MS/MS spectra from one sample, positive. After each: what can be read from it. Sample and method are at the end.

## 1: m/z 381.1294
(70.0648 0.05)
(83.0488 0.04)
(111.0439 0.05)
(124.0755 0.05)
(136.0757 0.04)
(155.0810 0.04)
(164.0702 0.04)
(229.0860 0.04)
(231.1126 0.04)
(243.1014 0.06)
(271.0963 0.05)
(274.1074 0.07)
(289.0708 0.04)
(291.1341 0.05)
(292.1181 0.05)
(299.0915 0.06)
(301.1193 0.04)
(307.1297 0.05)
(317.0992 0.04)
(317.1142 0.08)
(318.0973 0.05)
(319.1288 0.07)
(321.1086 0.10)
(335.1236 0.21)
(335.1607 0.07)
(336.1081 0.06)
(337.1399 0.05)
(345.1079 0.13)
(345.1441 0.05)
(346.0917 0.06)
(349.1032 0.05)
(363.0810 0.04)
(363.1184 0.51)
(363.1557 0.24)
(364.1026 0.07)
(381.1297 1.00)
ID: Likely metal adduct ion. tR 136 s.

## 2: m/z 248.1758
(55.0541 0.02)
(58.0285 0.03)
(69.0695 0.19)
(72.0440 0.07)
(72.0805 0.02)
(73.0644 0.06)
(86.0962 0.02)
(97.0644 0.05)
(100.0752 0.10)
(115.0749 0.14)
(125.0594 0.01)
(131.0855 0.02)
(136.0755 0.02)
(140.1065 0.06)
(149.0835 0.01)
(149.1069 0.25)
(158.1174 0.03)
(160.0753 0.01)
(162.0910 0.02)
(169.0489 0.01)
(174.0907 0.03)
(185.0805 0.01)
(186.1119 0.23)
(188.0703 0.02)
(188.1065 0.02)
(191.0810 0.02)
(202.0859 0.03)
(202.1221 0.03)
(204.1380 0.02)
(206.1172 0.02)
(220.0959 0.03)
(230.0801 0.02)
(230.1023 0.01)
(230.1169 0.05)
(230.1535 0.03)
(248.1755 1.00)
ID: Best ion formula, uncertain: C14H22N3O+. Another ion of the same compound would help confirm this. tR 139 s.
Peaks:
248.1755 precursor
204.1380 C13H18NO+ (loss of CH4N2)
202.1221 C13H16NO+ (loss of CH6N2)
188.1065 C12H14NO+ (loss of C2H8N2)
174.0907 C11H12NO+ (loss of C3H10N2)
162.0910 C10H12NO+ (loss of C4H10N2)
160.0753 C10H10NO+ (loss of C4H12N2)
149.1069 C9H13N2+ (loss of C5H9NO)
140.1065 C8H14NO+ (loss of C6H8N2)
136.0755 C8H10NO+ (loss of C6H12N2)
131.0855 C10H11+ (loss of C4H11N3O)
100.0752 C5H10NO+ (loss of C9H12N2)
97.0644 C6H9O+ (loss of C8H13N3)
86.0962 C5H12N+ (loss of C9H10N2O)
73.0644 C4H9O+ (loss of C10H13N3)
72.0805 C4H10N+ (loss of C10H12N2O)
72.0440 C3H6NO+ (loss of C11H16N2)
69.0695 C5H9+ (loss of C9H13N3O)
58.0285 C2H4NO+ (loss of C12H18N2)
55.0541 C4H7+ (loss of C10H15N3O)

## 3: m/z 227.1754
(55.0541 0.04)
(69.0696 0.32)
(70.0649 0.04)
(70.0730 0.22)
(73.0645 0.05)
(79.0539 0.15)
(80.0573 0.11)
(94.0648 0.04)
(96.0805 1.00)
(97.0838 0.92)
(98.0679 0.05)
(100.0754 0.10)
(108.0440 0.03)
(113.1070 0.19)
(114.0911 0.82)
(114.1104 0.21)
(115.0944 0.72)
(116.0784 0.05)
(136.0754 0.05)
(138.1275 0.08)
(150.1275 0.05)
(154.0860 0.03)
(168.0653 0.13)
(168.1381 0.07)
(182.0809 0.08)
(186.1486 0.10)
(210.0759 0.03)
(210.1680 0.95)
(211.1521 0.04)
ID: Best ion formula, uncertain: C12H23N2O2+. Much of the strong signal is not assigned to this ion. tR 142 s.

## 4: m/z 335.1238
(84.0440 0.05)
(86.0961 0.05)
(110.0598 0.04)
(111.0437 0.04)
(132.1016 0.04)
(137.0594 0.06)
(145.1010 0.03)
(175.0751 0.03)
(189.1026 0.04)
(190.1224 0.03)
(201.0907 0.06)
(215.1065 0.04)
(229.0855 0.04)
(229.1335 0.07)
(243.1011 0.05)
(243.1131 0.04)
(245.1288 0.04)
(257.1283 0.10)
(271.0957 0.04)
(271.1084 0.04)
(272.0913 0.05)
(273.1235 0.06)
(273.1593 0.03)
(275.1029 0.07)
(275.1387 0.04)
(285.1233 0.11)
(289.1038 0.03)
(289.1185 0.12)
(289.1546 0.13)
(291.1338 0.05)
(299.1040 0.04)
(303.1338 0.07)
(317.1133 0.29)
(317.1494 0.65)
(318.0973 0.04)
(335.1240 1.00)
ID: Best ion formula, uncertain: C16H19N2O6+. May be an in-source fragment. tR 142 s.

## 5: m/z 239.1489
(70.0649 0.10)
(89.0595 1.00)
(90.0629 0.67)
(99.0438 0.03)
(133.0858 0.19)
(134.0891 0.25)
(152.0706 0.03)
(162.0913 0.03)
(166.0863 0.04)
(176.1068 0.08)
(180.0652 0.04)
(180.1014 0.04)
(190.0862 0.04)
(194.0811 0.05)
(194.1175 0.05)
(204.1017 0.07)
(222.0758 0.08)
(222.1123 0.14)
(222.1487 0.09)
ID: Best ion formula, uncertain: C10H23O6+. tR 140 s.
Peaks:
133.0858 C6H13O3+ (loss of C4H10O3)
89.0595 C4H9O2+ (loss of C6H14O4)
Possible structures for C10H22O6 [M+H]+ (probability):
pentaethylene glycol, OCCOCCOCCOCCOCCO, p=0.31
not listed, p=0.69

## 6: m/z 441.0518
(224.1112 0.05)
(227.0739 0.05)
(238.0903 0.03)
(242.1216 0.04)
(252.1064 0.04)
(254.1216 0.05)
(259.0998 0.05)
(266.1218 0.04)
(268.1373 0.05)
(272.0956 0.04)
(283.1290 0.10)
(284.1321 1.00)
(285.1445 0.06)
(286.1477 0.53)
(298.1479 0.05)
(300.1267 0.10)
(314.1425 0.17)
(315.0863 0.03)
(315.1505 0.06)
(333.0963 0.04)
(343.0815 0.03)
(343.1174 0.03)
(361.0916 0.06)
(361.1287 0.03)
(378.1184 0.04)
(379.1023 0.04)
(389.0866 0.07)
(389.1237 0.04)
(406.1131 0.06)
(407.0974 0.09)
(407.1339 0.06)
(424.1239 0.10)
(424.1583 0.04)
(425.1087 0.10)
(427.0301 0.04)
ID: Reads as calcium adduct ion (CaC17H21O9S+). tR 142 s.

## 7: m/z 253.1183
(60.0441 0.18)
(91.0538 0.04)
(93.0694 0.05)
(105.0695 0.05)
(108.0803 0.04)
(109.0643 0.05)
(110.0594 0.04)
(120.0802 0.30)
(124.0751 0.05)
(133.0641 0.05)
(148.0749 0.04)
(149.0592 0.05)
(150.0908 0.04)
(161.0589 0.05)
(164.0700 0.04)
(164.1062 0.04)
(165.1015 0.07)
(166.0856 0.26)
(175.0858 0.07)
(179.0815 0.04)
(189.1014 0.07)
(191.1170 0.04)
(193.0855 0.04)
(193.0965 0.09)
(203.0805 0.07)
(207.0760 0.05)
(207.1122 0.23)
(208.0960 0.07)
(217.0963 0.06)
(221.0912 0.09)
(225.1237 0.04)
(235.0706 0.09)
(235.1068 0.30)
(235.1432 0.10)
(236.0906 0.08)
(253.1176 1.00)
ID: [M+H]+ of C12H16N2O4; a weak lead is Ser-phe, NC(CO)C(=O)NC(Cc1ccccc1)C(=O)O or something close to it. tR 136 s.
Peaks:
253.1176 precursor
236.0906 C12H14NO4+ (loss of NH3)
235.1068 C12H15N2O3+ (loss of H2O)
225.1237 C11H17N2O3+ (loss of CO)
221.0912 C11H13N2O3+ (loss of CH4O)
217.0963 C12H13N2O2+ (loss of 2 H2O)
208.0960 C11H14NO3+ (loss of CH3NO)
207.1122 C11H15N2O2+ (loss of CH2O2)
207.0760 C10H11N2O3+ (loss of C2H6O)
203.0805 C11H11N2O2+ (loss of CH6O2)
193.0965 C10H13N2O2+ (loss of C2H4O2)
193.0855 C11H13O3+ (loss of CH4N2O)
191.1170 C11H15N2O+ (loss of CH2O3)
189.1014 C11H13N2O+ (loss of CH2O2 + H2O)
179.0815 C9H11N2O2+ (loss of C3H6O2)
175.0858 C10H11N2O+ (loss of C2H6O3)
166.0856 C9H12NO2+ (loss of C3H5NO2)
165.1015 C9H13N2O+ (loss of C3H4O3)
164.1062 C10H14NO+ (loss of C2H3NO3)
164.0700 C9H10NO2+ (loss of C3H7NO2)
161.0589 C10H9O2+ (loss of C2H8N2O2)
150.0908 C9H12NO+ (loss of C3H5NO3)
149.0592 C9H9O2+ (loss of C3H8N2O2)
148.0749 C9H10NO+ (loss of C3H7NO3)
133.0641 C9H9O+ (loss of C3H8N2O3)
124.0751 C7H10NO+ (loss of C5H7NO3)
120.0802 C8H10N+ (loss of C4H7NO4)
110.0594 C6H8NO+ (loss of C6H9NO3)
109.0643 C7H9O+ (loss of C5H8N2O3)
108.0803 C7H10N+ (loss of C5H7NO4)
105.0695 C8H9+ (loss of C4H8N2O4)
93.0694 C7H9+ (loss of C5H8N2O4)
91.0538 C7H7+ (loss of C5H10N2O4)
60.0441 C2H6NO+ (loss of C10H11NO3)
Possible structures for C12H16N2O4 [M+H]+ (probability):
Ser-phe, NC(CO)C(=O)NC(Cc1ccccc1)C(=O)O, p=0.27
not listed, p=0.73

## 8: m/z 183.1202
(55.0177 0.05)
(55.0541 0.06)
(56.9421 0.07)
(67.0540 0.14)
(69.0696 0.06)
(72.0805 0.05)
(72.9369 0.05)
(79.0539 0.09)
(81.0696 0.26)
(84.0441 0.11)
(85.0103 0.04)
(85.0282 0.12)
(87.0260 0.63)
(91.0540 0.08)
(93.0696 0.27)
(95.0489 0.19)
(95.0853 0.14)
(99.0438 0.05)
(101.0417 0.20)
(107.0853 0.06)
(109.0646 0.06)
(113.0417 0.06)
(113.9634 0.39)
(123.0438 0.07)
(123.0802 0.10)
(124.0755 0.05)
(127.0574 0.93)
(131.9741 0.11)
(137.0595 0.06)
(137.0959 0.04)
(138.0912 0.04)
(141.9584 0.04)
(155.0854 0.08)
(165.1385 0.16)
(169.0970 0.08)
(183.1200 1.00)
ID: Best ion formula, uncertain: C11H19S+. tR 141 s.
Peaks:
183.1200 precursor
127.0574 C7H11S+ (loss of C4H8)
113.0417 C6H9S+ (loss of C5H10)
107.0853 C8H11+ (loss of C3H8S)
101.0417 C5H9S+ (loss of C6H10)
95.0853 C7H11+ (loss of C4H8S)
93.0696 C7H9+ (loss of C4H10S)
91.0540 C7H7+ (loss of C4H12S)
87.0260 C4H7S+ (loss of C7H12)
85.0103 C4H5S+ (loss of C7H14)
81.0696 C6H9+ (loss of C5H10S)
79.0539 C6H7+ (loss of C5H12S)
69.0696 C5H9+ (loss of C6H10S)
67.0540 C5H7+ (loss of C6H12S)
55.0541 C4H7+ (loss of C7H12S)

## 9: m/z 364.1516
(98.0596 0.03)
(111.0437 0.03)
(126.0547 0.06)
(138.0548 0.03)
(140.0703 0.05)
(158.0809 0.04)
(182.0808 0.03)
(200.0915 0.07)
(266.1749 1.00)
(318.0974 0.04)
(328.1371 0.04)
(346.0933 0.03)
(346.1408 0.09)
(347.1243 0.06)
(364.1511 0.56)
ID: Best ion formula, uncertain: C17H22N3O6+. Another ion of the same compound would help confirm this. tR 140 s.

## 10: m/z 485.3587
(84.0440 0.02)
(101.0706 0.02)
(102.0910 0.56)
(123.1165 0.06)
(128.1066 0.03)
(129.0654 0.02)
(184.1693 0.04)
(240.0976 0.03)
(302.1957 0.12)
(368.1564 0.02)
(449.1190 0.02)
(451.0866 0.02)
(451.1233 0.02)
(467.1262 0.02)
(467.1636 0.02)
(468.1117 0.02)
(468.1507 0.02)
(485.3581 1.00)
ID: [M+H]+ of C26H48N2O6; a weak lead is CC1(C)CC(OC(=O)CCC(=O)OC2CC(C)(C)N(CCO)C(C)(C)C2)CC(C)(C)N1CCO or something close to it. tR 134 s.
Peaks:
485.3581 precursor
302.1957 C15H28NO5+ (loss of C11H21NO)
184.1693 C11H22NO+
128.1066 C7H14NO+
123.1165 C9H15+
102.0910 C5H12NO+
Possible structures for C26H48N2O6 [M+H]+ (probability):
CC1(C)CC(OC(=O)CCC(=O)OC2CC(C)(C)N(CCO)C(C)(C)C2)CC(C)(C)N1CCO, p=0.27
CCON1C(C)(C)CC(OC(=O)CCC(=O)OC2CC(C)(C)N(OCC)C(C)(C)C2)CC1(C)C, p=0.04
not listed, p=0.69

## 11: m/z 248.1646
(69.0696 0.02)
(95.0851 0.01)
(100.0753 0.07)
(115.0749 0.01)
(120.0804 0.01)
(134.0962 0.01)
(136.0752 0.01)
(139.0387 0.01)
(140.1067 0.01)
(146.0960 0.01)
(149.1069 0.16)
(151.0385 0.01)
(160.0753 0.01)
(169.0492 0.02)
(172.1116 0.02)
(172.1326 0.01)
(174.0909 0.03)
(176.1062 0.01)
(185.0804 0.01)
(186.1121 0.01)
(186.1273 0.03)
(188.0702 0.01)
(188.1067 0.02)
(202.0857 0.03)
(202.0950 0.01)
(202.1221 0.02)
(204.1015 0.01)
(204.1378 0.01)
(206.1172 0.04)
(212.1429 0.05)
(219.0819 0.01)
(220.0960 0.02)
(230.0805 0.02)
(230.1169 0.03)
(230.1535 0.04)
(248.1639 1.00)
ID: The ion is C15H22NO2+. tR 137 s.
Peaks:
248.1639 precursor
230.1535 C15H20NO+ (loss of H2O)
212.1429 C15H18N+ (loss of 2 H2O)
206.1172 C12H16NO2+ (loss of C3H6)
204.1378 C13H18NO+ (loss of C2H4O)
204.1015 C12H14NO2+ (loss of C3H8)
202.1221 C13H16NO+ (loss of C2H6O)
188.1067 C12H14NO+ (loss of C3H8O)
186.1273 C13H16N+ (loss of C2H6O2)
176.1062 C11H14NO+ (loss of C4H8O)
174.0909 C11H12NO+ (loss of C4H10O)
172.1326 C9H18NO2+ (loss of C6H4)
172.1116 C12H14N+ (loss of C3H8O2)
160.0753 C10H10NO+ (loss of C5H12O)
146.0960 C10H12N+ (loss of C5H10O2)
140.1067 C8H14NO+ (loss of C7H8O)
136.0752 C8H10NO+ (loss of C7H12O)
134.0962 C9H12N+ (loss of C6H10O2)
120.0804 C8H10N+ (loss of C7H12O2)
115.0749 C6H11O2+ (loss of C9H11N)
100.0753 C5H10NO+ (loss of C10H12O)
95.0851 C7H11+ (loss of C8H11NO2)
69.0696 C5H9+ (loss of C10H13NO2)

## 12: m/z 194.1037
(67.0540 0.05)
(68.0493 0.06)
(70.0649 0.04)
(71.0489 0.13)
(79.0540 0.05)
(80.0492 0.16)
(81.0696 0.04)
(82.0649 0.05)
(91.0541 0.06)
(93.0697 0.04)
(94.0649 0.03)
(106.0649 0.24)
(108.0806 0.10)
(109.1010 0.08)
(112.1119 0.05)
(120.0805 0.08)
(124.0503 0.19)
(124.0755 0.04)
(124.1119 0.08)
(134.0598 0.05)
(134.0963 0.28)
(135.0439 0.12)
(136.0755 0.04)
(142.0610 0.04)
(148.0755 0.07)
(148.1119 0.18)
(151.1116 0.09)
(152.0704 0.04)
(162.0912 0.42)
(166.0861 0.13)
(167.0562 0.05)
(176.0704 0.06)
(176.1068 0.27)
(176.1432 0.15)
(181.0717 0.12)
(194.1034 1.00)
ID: Best ion formula, uncertain: C8H12N5O+. tR 139 s.

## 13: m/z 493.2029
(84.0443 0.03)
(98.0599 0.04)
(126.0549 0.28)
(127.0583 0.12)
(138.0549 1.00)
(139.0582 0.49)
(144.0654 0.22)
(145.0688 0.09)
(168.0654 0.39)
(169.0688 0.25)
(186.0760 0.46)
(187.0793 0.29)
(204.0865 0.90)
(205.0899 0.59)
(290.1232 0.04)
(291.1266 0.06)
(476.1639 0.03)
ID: Ion C20H33N2O12+, likely [M+H]+ of C20H32N2O12; structure open. Class: Organooxygen compounds. tR 141 s.
Peaks:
290.1232 C12H20NO7+
204.0865 C8H14NO5+
186.0760 C8H12NO4+
168.0654 C8H10NO3+
144.0654 C6H10NO3+
138.0549 C7H8NO2+
126.0549 C6H8NO2+
98.0599 C5H8NO+

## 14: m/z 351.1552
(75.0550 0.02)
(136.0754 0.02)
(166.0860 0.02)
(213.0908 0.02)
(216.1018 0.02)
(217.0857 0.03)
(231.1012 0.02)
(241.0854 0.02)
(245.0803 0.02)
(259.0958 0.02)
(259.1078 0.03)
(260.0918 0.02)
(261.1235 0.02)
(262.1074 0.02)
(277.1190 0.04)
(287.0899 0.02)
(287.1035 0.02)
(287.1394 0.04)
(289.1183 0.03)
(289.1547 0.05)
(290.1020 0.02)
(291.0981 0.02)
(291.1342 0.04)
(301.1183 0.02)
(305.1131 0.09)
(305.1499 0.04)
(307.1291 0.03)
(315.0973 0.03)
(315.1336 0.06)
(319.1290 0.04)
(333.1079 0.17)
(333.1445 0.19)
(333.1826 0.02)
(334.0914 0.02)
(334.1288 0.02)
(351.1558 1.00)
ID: Ion C17H23N2O6+, likely [M+H]+ of C17H22N2O6; structure open. tR 139 s.
Peaks:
351.1558 precursor
334.1288 C17H20NO6+ (loss of NH3)
333.1445 C17H21N2O5+ (loss of H2O)
319.1290 C16H19N2O5+ (loss of CH4O)
315.1336 C17H19N2O4+ (loss of 2 H2O)
307.1291 C15H19N2O5+ (loss of C2H4O)
305.1499 C16H21N2O4+ (loss of CH2O2)
305.1131 C15H17N2O5+ (loss of C2H6O)
301.1183 C16H17N2O4+ (loss of CH6O2)
291.1342 C15H19N2O4+ (loss of C2H4O2)
291.0981 C14H15N2O5+ (loss of C3H8O)
290.1020 C15H16NO5+ (loss of C2H7NO)
289.1547 C16H21N2O3+ (loss of CH2O3)
289.1183 C15H17N2O4+ (loss of C2H6O2)
287.1394 C16H19N2O3+ (loss of CH2O2 + H2O)
262.1074 C14H16NO4+ (loss of C3H7NO2)
261.1235 C14H17N2O3+ (loss of C3H6O3)
260.0918 C14H14NO4+ (loss of C3H9NO2)
259.1078 C14H15N2O3+ (loss of C3H8O3)
259.0958 C15H15O4+ (loss of C2H8N2O2)
245.0803 C14H13O4+ (loss of C3H10N2O2)
241.0854 C15H13O3+ (loss of C2H10N2O3)
231.1012 C14H15O3+ (loss of C3H8N2O3)
217.0857 C13H13O3+ (loss of C4H10N2O3)
216.1018 C13H14NO2+ (loss of C4H9NO4)
213.0908 C14H13O2+ (loss of C3H10N2O4)
166.0860 C9H12NO2+ (loss of C8H11NO4)
136.0754 C8H10NO+
75.0550 C2H7N2O+

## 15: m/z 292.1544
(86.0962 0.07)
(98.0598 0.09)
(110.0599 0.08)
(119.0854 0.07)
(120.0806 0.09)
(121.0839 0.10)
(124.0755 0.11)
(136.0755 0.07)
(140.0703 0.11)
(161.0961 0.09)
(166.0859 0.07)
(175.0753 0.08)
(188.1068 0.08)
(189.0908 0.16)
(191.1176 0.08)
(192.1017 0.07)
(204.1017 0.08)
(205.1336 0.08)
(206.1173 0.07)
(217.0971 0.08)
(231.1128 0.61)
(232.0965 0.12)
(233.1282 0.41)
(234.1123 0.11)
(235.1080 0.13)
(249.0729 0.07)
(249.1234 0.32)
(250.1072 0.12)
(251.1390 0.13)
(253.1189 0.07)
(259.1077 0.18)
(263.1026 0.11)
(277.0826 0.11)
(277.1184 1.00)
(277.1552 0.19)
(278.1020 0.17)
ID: The ion is C16H22NO4+. A better scan would help confirm this. Much of the strong signal is not assigned to this ion. tR 137 s.

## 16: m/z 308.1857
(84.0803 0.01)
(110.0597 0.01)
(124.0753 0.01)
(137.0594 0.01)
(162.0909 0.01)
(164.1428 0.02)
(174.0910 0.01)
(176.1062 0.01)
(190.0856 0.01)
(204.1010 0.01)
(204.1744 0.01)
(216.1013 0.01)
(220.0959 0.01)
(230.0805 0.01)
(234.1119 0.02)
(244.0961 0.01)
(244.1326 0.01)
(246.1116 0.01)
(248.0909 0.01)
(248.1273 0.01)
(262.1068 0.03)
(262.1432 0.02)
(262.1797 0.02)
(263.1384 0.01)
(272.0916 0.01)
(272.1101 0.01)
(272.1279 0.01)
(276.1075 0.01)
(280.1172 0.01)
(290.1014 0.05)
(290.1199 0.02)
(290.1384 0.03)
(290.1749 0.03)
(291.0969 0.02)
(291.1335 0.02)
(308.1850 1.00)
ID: Best ion formula, uncertain: C17H26NO4+. A better scan would help confirm this. tR 136 s.

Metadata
MS platform: Orbitrap Fusion Lumos
Material: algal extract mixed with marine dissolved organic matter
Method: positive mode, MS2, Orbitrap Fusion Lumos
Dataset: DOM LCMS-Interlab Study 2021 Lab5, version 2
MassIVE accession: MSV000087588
